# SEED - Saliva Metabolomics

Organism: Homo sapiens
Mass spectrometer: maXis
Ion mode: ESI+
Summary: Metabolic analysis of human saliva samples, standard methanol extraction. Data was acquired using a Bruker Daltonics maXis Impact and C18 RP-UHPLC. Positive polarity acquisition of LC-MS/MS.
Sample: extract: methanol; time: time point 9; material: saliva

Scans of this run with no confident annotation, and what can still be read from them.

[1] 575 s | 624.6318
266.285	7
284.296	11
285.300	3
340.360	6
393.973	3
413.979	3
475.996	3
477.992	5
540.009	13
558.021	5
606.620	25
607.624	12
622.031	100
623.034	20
Ion formula probably C40H82NO3+. Much of the strong signal is not assigned to this ion.

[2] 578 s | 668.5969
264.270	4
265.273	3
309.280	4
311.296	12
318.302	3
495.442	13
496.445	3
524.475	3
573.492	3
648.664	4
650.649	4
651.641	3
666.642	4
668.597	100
Ion formula C42H79NNaO3+; adduct and structure open. This ion alone may not settle the call.

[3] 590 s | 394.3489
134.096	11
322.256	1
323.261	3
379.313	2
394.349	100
[M+H]+ of C28H43N; probably DODPA, CC(C)(C)CC(C)(C)c1ccc(Nc2ccc(C(C)(C)CC(C)(C)C)cc2)cc1 or a near isomer. Likely class: Benzene and substituted derivatives.
Possible structures for C28H43N [M+H]+ (probability): DODPA, CC(C)(C)CC(C)(C)c1ccc(Nc2ccc(C(C)(C)CC(C)(C)C)cc2)cc1, p=47% | CCCCCC(C)(C)c1ccc(Nc2ccc(C(C)(C)CCCCC)cc2)cc1, p=13% | CCC(C)(C)C(C)(C)c1ccc(Nc2ccc(C(C)(C)C(C)(C)CC)cc2)cc1, p=4% | CCCC(C)C(C)(C)c1ccc(Nc2ccc(C(C)(C)C(C)CCC)cc2)cc1, p=3% | none of these, p=33%
Peak formulas, by exact mass: 134.096: C9H12N+ | 322.256: C23H32N+ | 323.261: C23H33N+• | 394.349: C28H44N+ (precursor)

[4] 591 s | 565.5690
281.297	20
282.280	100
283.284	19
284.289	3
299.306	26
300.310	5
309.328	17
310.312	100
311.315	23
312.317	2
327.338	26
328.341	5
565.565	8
[M+H]+ of C36H72N2O2; probably N-[2-(hexadecanoylamino)ethyl]octadecanamide, CCCCCCCCCCCCCCCCCC(=O)NCCNC(=O)CCCCCCCCCCCCCCC or a near isomer. Likely class: Fatty Acyls.
Possible structures for C36H72N2O2 [M+H]+ (probability): N-[2-(hexadecanoylamino)ethyl]octadecanamide, CCCCCCCCCCCCCCCCCC(=O)NCCNC(=O)CCCCCCCCCCCCCCC, p=73% | none of these, p=27%
Peak formulas, by exact mass: 281.297: C18H37N2+ | 282.280: C18H36NO+ | 299.306: C18H39N2O+ | 309.328: C20H41N2+ | 310.312: C20H40NO+ | 327.338: C20H43N2O+ | 565.565: C36H73N2O2+ (precursor)

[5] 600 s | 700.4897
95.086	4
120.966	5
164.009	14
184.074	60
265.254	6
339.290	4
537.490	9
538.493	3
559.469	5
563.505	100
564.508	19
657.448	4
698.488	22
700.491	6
Ion C36H72NNaO8P+, likely [M+Na]+ of C36H72NO8P; structure open. Likely class: Glycerophospholipids.
Peak formulas, by exact mass: 164.009: C2H8NNaO4P+ | 265.254: C18H33O+ | 559.469: C34H64NaO4+ | 563.505: C34H68NaO4+ | 700.491: C36H72NNaO8P+ (precursor)

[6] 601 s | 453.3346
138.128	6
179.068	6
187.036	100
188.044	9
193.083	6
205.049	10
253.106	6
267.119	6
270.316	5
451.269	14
Ion formula probably C28H46NaO3+.
Possible structures for C28H46O3 [M+Na]+ (probability): Cc1c(O)cc2c(c1C=O)OC(C)(CCCC(C)CCCC(C)CCCC(C)C)CC2, p=11% | Cc1cc(O)c(C=O)c2c1OC(C)(CCCC(C)CCCC(C)CCCC(C)C)CC2, p=10% | CC(=O)c1c(O)ccc2c1OC(C)(CCCC(C)CCCC(C)CCCC(C)C)CC2, p=6% | CC(=O)c1cc2c(cc1O)OC(C)(CCCC(C)CCCC(C)CCCC(C)C)CC2, p=4% | none of these, p=69%
Peak formulas, by exact mass: 179.068: C8H12NaO3+ | 187.036: C9H8NaO3+ | 193.083: C9H14NaO3+

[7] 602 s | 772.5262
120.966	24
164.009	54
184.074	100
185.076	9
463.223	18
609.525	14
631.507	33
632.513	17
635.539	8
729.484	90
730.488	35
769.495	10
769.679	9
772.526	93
Ion formula probably C43H76NNaO7P+. Likely class: Glycerophospholipids.
Peak formulas, by exact mass: 164.009: C2H8NNaO4P+ | 632.513: C37H72NNaO3P+ | 635.539: C41H72NaO3+ | 729.484: C41H71NaO7P+ | 772.526: C43H76NNaO7P+ (precursor)

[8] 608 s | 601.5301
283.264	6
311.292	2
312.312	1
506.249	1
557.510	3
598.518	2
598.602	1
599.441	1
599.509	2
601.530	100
Likely inorganic or metal-containing ion. This scan alone may not settle the call.
